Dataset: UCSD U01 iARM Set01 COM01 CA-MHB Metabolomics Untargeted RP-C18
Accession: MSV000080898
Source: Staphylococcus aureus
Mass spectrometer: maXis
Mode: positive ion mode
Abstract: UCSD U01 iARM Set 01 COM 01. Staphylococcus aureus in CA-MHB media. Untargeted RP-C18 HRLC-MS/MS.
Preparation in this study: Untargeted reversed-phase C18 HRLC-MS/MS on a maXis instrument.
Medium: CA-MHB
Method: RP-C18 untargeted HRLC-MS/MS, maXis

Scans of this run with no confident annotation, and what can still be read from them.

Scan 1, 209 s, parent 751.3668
strong (>30%): 751.366 [C38H51N6O10+ precursor] 489.236 263.143 [C19H19O+] 326.173 261.127 [C19H17O+]
medium (5-30%): 360.194 233.132 [C18H17+] 490.237 166.090 197.133 [C15H17+] 461.240 136.079 343.199 209.095 [C15H13O+] 588.297 374.171 [C19H24N3O5+] 169.137 70.072 262.128 327.175 264.145 392.182 [C19H26N3O6+] 342.184 361.199 181.100 229.161 [C16H21O+] 244.133 [C15H18NO2+] 491.239 462.246 120.084 589.305
weak (<5%): 245.133 [C19H17+] 229.122 [C15H17O2+] 310.214 212.106 748.354
Identity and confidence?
[M+H]+ of C38H50N6O10; probably CC(C)C(NC(=O)C1CCCN1C(=O)C(N)Cc1ccc(O)cc1)C(=O)NC(CCC(=O)O)C(=O)N1CCCC1C(=O)NC(Cc1ccccc1)C(=O)O or a near isomer.
Chance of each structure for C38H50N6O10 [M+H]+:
- CC(C)C(NC(=O)C1CCCN1C(=O)C(N)Cc1ccc(O)cc1)C(=O)NC(CCC(=O)O)C(=O)N1CCCC1C(=O)NC(Cc1ccccc1)C(=O)O, p=77%
- none of these, p=23%

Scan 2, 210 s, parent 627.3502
strong (>30%): 383.231 229.158 [C16H21O+] 286.179 [C18H24NO2+]
medium (5-30%): 627.351 [C32H47N6O7+ precursor] 155.086 [C12H11+] 217.137 384.234 245.132 [C19H17+] 230.161 530.297 [C27H40N5O6+ (loss of C5H7NO)] 624.034 70.072 287.181 337.226 399.206 [C21H27N4O4+]
weak (<5%): 127.090 270.148 [C17H20NO2+] 252.138 [C17H18NO+] 531.300 218.140 365.220 246.135 302.154 120.085 183.154 385.236 360.194 625.036 156.090 240.173 268.170 400.211 342.185 338.229 244.134 215.142
What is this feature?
[M+H]+ of C32H46N6O7; probably Isoleucine, L-prolyl-phenylalanyl-prolylglycyl-prolyl-, CCC(C)C(NC(=O)C1CCCN1C(=O)CNC(=O)C1CCCN1C(=O)C(Cc1ccccc1)NC(=O)C1CCCN1)C(=O)O or a near isomer.
Chance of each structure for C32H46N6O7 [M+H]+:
- Isoleucine, L-prolyl-phenylalanyl-prolylglycyl-prolyl-, CCC(C)C(NC(=O)C1CCCN1C(=O)CNC(=O)C1CCCN1C(=O)C(Cc1ccccc1)NC(=O)C1CCCN1)C(=O)O, p=71%
- CC(C)CC(NC(=O)C1CCCN1C(=O)CNC(=O)C1CCCN1C(=O)C(Cc1ccccc1)NC(=O)C1CCCN1)C(=O)O (in silico), p=3%
- none of these, p=26%

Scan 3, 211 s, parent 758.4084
strong (>30%): 344.184 588.304
medium (5-30%): 227.106 [C15H15O2+] 217.137 345.187 245.131 [C19H17+] 589.307 758.409 [C37H56N7O10+ precursor] 268.168 199.112 [C14H15O+] 491.252 229.121
weak (<5%): 247.132 387.241 415.236 70.072 326.174 471.225 659.340 171.117 228.109 346.189 316.169 218.141 492.255 590.308 246.134 169.101 269.172 273.163 143.123 342.184 660.345 120.086 472.228 641.327
Identity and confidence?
Likely formula C37H55N7O10 ([M+H]+, ion C37H56N7O10+). Class: Carboxylic acids and derivatives.
Chance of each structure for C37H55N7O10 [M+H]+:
- CC(NC(=O)C(N)C(C)C)C(=O)N1CCCC1C(=O)NC(Cc1ccccc1)C(=O)N1CCCC1C(=O)NC(CCC(=O)O)C(=O)NC(C(=O)O)C(C)C (in silico), p=22%
- none of these, p=78%

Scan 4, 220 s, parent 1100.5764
strong (>30%): 1100.577 [C55H78N11O13+ precursor] 594.325 365.220
medium (5-30%): 595.329 838.445 337.227 [C22H29N2O+] 839.449 871.470 230.118 [C14H16NO2+] 609.339 872.471 360.194 263.142 [C19H19O+] 245.130 366.223
weak (<5%): 596.332 577.298 610.346 840.448 440.251 399.205 217.137 604.315 507.261 873.476 441.257 252.138 661.332 479.267 899.469 898.467 741.394 843.474 1001.506 1083.565 235.148
Best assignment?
Ion formula C55H78N11O13+; adduct and structure open. Class: Carboxylic acids and derivatives.

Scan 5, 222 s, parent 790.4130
strong (>30%): 790.413 [C41H56N7O9+ precursor] 383.230 229.158 [C16H21O+]
medium (5-30%): 286.180 384.236 261.126 530.300 233.132 [C18H17+] 408.194 155.085 [C12H11+] 136.081 120.084 245.131 [C19H17+] 562.266 505.247 627.355
weak (<5%): 531.303 217.138 70.072 270.148 230.163 262.131 385.238 337.222 365.224 563.263 318.147 399.202 390.180 302.150 212.106 116.076 287.184 213.126 183.152 244.133
Which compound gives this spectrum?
[M+H]+ of C41H55N7O9; probably CCC(C)C(NC(=O)C1CCCN1C(=O)CNC(=O)C1CCCN1C(=O)C(Cc1ccccc1)NC(=O)C1CCCN1C(=O)C(N)Cc1ccc(O)cc1)C(=O)O or a near isomer.
Chance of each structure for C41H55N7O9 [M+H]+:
- CCC(C)C(NC(=O)C1CCCN1C(=O)CNC(=O)C1CCCN1C(=O)C(Cc1ccccc1)NC(=O)C1CCCN1C(=O)C(N)Cc1ccc(O)cc1)C(=O)O, p=71%
- none of these, p=29%

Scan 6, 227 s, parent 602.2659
strong (>30%): 217.137 [C10H21N2OS+] 245.132
medium (5-30%): 340.134 70.072 116.076 360.195 218.141 263.143 167.086 341.138 243.084 [C15H15OS+] 459.209 246.135
weak (<5%): 257.099 [C16H17OS+] 487.202 [C24H31N4O5S+ (loss of C5H9NO2)] 120.086 215.089 312.139 264.148 460.210 361.200 229.157 342.133 102.061 219.141 488.206 168.088 117.077 245.087 169.136 489.208 326.209 86.103 216.088 313.142
Which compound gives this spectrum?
Likely formula C29H39N5O7S ([M+H]+, ion C29H40N5O7S+). This scan alone may not settle the call.
Chance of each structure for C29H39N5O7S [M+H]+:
- CSCCC(NC(=O)C1CCC(=O)N1)C(=O)N1CCCC1C(=O)NC(Cc1ccccc1)C(=O)N1CCCC1C(=O)O (in silico), p=20%
- none of these, p=80%

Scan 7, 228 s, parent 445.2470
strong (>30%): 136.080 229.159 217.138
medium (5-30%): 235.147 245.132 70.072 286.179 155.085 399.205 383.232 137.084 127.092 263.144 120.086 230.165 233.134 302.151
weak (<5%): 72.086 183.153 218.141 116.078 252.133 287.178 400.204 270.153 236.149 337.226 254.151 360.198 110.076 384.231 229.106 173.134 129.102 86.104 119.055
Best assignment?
Neutral losses: C2H6O to 399.205.

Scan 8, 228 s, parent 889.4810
strong (>30%): 383.231 627.350 889.483 [C46H65N8O10+ precursor]
medium (5-30%): 229.158 [C16H21O+] 384.234 628.353 245.132 286.179 263.143 [C19H19O+] 217.137 360.195 399.205 530.299
weak (<5%): 507.261 790.414 235.148 661.334 230.161 155.086 385.236 365.221 629.357 337.227 604.316 246.134 264.146 287.180 531.302 136.081 479.270 508.266 400.206 662.344 270.146 791.416 218.141
What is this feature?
[M+H]+ of C46H64N8O10; a weak lead is CCC(C)C(NC(=O)C1CCCN1C(=O)CNC(=O)C1CCCN1C(=O)C(Cc1ccccc1)NC(=O)C1CCCN1C(=O)C(Cc1ccc(O)cc1)NC(=O)C(N)C(C)C)C(=O)O or something close to it. Class: Carboxylic acids and derivatives.
Chance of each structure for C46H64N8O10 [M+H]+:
- CCC(C)C(NC(=O)C1CCCN1C(=O)CNC(=O)C1CCCN1C(=O)C(Cc1ccccc1)NC(=O)C1CCCN1C(=O)C(Cc1ccc(O)cc1)NC(=O)C(N)C(C)C)C(=O)O, p=38%
- none of these, p=62%
